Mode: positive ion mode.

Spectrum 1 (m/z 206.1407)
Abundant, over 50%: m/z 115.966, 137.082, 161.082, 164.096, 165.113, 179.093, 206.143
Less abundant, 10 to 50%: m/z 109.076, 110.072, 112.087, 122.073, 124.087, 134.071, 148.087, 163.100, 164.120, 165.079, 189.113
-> Precursor loses NH3 to 189.113, C2H7N to 161.082. Ranked ion formulas (unconfirmed): C10H16N5+ 0.61. Under C10H16N5+: assigned ions: 189.113 C10H13N4+, 165.113 C8H13N4+, 161.082 C8H9N4+, 148.087 C8H10N3+, 137.082 C6H9N4+, 134.071 C7H8N3+, 124.087 C6H10N3+, 112.087 C5H10N3+, 110.072 C5H8N3+, 109.076 C6H9N2+. It comes off at 455 s.

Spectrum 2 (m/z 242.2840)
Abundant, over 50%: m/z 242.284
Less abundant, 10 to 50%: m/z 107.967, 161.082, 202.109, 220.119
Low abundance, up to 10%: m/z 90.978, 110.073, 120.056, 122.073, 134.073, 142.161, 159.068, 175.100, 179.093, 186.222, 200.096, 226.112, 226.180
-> Tentative composition C16H36N+. It comes off at 450 s.

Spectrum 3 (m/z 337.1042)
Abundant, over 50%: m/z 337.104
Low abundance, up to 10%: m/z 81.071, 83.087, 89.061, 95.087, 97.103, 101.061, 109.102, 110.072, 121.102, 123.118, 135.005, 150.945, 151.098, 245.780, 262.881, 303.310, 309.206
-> Tentative composition C18H18NaO5+. It comes off at 431 s.

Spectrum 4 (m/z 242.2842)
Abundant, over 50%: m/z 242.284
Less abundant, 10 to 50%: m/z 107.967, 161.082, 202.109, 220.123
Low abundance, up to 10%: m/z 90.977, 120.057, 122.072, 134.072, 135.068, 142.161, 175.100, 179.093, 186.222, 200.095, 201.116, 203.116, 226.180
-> Tentative composition C16H36N+. It comes off at 444 s.

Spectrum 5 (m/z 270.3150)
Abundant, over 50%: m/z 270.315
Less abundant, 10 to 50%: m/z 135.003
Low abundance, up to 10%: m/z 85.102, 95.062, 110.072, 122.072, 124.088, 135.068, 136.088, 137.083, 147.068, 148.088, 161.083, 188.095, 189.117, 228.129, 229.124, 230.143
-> The ion is C18H40N+. It comes off at 445 s.

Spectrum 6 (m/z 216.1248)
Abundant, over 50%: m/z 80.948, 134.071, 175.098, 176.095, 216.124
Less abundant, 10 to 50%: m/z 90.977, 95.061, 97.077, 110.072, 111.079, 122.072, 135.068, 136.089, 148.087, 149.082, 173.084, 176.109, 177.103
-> Tentative composition C11H14N5+. The call may need more than this one scan. It comes off at 451 s.

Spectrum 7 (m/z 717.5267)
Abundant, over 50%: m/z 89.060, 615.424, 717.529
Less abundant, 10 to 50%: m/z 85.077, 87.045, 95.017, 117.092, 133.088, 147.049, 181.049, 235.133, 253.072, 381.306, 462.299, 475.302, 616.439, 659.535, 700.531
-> Low-mass fragments fit 89.060 C4H9O2+, 85.077 C4H9N2+. Commonly read as 89.060 (polyethylene glycol unit), though other structures fit. It comes off at 432 s.

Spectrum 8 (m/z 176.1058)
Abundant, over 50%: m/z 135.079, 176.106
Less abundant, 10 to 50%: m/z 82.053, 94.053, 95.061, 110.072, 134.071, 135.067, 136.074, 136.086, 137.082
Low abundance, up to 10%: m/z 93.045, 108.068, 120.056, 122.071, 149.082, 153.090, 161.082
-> Tentative composition C11H14NO+. A better scan would help confirm this. It comes off at 449 s.

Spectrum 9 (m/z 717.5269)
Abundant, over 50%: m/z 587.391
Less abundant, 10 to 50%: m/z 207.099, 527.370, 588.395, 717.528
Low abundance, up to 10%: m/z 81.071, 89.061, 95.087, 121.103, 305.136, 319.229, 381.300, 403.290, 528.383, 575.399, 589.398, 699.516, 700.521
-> Tentative composition C41H74NaO8+. It comes off at 444 s.
Peak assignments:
207.099 C10H16NaO3+
305.136 C15H22NaO5+
381.300 C23H41O4+
527.370 C31H52NaO5+
587.391 C33H56NaO7+
699.516 C41H72NaO7+
717.528 C41H74NaO8+ precursor

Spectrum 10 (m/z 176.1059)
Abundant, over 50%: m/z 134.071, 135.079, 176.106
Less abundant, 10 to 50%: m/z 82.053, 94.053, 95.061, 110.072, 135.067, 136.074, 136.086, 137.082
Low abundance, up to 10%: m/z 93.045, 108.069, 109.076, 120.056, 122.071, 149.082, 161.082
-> Tentative composition C11H14NO+. A better scan would help confirm this. It comes off at 433 s.

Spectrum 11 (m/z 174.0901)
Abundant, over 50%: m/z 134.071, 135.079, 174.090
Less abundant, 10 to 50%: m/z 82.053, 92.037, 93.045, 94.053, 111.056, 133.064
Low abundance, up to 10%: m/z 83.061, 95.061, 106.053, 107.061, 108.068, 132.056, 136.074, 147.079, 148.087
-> Low-mass fragments fit 134.071 C7H8N3+, 132.056 C7H6N3+, 107.061 C6H7N2+. It comes off at 449 s.

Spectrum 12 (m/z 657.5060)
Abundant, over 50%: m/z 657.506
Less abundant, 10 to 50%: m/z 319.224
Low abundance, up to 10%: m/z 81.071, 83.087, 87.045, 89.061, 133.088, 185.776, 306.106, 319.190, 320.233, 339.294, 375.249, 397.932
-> Tentative composition C39H70NaO6+. It comes off at 439 s.
Peak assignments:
81.071 C6H9+
87.045 C4H7O2+
319.224 C18H32NaO3+
657.506 C39H70NaO6+ precursor

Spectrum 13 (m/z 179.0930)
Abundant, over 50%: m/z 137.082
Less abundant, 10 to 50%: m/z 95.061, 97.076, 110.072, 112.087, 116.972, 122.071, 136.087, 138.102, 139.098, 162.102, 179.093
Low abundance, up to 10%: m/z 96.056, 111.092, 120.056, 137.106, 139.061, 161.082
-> C8H11N4O+; most likely C8H10N4O as [M+H]+. No structure assigned. It comes off at 445 s.
Peak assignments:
95.061 C5H7N2+
96.056 C4H6N3+
97.076 C5H9N2+
110.072 C5H8N3+
111.092 C6H11N2+
112.087 C5H10N3+
120.056 C6H6N3+
122.071 C6H8N3+
136.087 C7H10N3+
137.082 C6H9N4+
139.061 C5H7N4O+
161.082 C8H9N4+
179.093 C8H11N4O+ precursor

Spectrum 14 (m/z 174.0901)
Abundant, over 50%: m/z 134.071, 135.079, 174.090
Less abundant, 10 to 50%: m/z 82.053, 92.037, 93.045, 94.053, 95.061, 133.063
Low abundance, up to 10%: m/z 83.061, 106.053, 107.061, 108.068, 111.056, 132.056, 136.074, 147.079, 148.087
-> Low-mass fragments fit 134.071 C7H8N3+, 132.056 C7H6N3+, 107.061 C6H7N2+. It comes off at 443 s.

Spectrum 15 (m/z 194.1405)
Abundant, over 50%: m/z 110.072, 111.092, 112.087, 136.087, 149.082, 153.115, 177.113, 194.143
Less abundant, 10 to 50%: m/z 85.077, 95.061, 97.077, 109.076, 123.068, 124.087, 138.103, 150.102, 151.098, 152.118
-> Precursor loses NH3 to 177.113, C2H7N to 149.082. Ranked ion formulas (unconfirmed): C9H16N5+ 0.73. Under C9H16N5+: peaks explained: 152.118 C8H14N3+, 151.098 C7H11N4+, 150.102 C8H12N3+, 149.082 C7H9N4+, 138.103 C7H12N3+, 136.087 C7H10N3+, 124.087 C6H10N3+, 112.087 C5H10N3+, 111.092 C6H11N2+, 110.072 C5H8N3+, 109.076 C6H9N2+, 97.077 C5H9N2+, 95.061 C5H7N2+, 85.077 C4H9N2+. It comes off at 456 s.

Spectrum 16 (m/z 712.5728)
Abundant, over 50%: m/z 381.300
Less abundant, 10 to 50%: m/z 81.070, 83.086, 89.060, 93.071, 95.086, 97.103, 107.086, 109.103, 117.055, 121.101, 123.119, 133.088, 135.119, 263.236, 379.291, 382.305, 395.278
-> Tentative composition C41H78NO8+. It comes off at 443 s.
Peak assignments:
81.070 C6H9+
83.086 C6H11+
95.086 C7H11+
107.086 C8H11+
117.055 C5H9O3+
121.101 C9H13+
263.236 C18H31O+
381.300 C23H41O4+
395.278 C23H39O5+

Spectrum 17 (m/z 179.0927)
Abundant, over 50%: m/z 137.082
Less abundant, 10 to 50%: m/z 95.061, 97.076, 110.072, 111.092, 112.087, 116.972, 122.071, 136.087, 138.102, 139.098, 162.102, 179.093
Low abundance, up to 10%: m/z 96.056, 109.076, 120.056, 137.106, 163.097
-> C8H11N4O+; most likely C8H10N4O as [M+H]+. No structure assigned. It comes off at 438 s.
Peak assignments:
95.061 C5H7N2+
96.056 C4H6N3+
97.076 C5H9N2+
109.076 C6H9N2+
110.072 C5H8N3+
111.092 C6H11N2+
112.087 C5H10N3+
120.056 C6H6N3+
122.071 C6H8N3+
136.087 C7H10N3+
137.082 C6H9N4+
179.093 C8H11N4O+ precursor

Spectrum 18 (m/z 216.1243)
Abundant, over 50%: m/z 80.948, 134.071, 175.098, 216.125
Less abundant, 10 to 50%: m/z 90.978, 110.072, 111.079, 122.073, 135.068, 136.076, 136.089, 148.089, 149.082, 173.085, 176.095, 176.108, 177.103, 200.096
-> Tentative composition C11H14N5+. The call may need more than this one scan. It comes off at 457 s.

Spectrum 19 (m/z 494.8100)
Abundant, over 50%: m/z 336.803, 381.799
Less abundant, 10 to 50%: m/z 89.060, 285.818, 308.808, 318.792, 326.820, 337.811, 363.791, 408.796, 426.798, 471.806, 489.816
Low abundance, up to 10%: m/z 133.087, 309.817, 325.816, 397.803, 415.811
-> Reads as inorganic or metal-containing ion. It comes off at 450 s.

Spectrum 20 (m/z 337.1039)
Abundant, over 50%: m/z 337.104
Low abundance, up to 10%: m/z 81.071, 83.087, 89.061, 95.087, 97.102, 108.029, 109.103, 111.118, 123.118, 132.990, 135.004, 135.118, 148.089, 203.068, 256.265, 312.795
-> Tentative composition C18H18NaO5+. It comes off at 444 s.

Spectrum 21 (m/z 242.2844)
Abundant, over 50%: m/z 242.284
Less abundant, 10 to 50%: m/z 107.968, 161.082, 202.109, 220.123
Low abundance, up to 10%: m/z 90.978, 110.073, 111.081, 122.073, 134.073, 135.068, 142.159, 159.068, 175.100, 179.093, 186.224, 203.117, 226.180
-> Tentative composition C16H36N+. Some main peaks are unassigned, so the spectrum may be mixed. It comes off at 457 s.

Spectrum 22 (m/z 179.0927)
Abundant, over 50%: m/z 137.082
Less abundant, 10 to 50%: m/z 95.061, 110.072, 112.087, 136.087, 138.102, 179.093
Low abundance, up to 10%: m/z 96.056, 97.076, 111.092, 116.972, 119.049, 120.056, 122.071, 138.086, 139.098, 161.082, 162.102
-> C8H11N4O+; most likely C8H10N4O as [M+H]+. No structure assigned. It comes off at 431 s.
Peak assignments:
95.061 C5H7N2+
96.056 C4H6N3+
97.076 C5H9N2+
110.072 C5H8N3+
111.092 C6H11N2+
112.087 C5H10N3+
120.056 C6H6N3+
122.071 C6H8N3+
136.087 C7H10N3+
137.082 C6H9N4+
161.082 C8H9N4+
179.093 C8H11N4O+ precursor

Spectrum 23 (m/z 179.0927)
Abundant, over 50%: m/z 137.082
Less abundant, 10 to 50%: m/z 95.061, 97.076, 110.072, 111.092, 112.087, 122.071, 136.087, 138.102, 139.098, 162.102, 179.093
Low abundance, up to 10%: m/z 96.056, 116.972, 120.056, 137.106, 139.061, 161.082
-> C8H11N4O+; most likely C8H10N4O as [M+H]+. No structure assigned. It comes off at 457 s.
Peak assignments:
95.061 C5H7N2+
96.056 C4H6N3+
97.076 C5H9N2+
110.072 C5H8N3+
111.092 C6H11N2+
112.087 C5H10N3+
120.056 C6H6N3+
122.071 C6H8N3+
136.087 C7H10N3+
137.082 C6H9N4+
139.061 C5H7N4O+
161.082 C8H9N4+
179.093 C8H11N4O+ precursor

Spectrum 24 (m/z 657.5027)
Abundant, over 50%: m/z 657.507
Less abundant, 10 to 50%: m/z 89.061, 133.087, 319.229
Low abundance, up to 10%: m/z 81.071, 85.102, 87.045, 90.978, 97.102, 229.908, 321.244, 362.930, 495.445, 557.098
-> Tentative composition C39H70NaO6+. A better scan would help confirm this. It comes off at 445 s.

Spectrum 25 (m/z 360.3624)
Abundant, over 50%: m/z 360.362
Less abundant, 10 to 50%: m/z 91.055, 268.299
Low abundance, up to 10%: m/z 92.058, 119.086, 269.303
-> Likely Cetalkonium, CCCCCCCCCCCCCCCC[N+](C)(C)Cc1ccccc1 or a close isomer (C25H46N, [M]+). Class: Benzene and substituted derivatives. It comes off at 449 s.
Peak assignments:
91.055 C7H7+
119.086 C9H11+
268.299 C18H38N+
360.362 C25H46N+ precursor
Possible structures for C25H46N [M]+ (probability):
Cetalkonium, CCCCCCCCCCCCCCCC[N+](C)(C)Cc1ccccc1 0.80
something else 0.20

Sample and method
Source given for the study: environmental samples
Mass spectrometer: Q-Exactive
Preparation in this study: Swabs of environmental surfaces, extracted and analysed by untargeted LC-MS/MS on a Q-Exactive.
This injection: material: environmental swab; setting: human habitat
Dataset: MS Human Habitat Group 2
